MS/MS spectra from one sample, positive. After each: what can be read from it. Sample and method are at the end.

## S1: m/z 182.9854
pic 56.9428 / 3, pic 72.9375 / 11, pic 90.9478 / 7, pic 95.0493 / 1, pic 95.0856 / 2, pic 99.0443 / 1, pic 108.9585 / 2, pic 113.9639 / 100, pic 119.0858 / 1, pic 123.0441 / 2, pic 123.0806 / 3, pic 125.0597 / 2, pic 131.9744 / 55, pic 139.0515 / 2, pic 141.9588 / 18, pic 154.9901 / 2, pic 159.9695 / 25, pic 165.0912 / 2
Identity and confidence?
Likely inorganic or metal-containing ion. tR 2.6 min.

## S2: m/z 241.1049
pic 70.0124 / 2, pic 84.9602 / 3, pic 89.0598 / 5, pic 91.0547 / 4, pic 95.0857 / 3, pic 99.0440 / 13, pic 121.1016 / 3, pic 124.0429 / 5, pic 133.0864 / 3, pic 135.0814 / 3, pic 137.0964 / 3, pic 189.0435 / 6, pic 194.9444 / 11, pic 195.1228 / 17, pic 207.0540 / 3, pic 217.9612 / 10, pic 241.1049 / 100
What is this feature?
The ion is C10H18NaO5+. This ion alone may not settle the call. tR 2.6 min.

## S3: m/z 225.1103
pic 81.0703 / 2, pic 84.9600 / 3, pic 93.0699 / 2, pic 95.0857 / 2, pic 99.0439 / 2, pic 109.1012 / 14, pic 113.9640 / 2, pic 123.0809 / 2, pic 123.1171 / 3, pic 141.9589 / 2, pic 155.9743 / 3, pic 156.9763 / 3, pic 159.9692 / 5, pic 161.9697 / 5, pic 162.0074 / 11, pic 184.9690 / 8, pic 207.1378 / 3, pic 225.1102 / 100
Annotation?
The ion is C10H18NaO4+. This ion alone may not settle the call. tR 2.6 min.
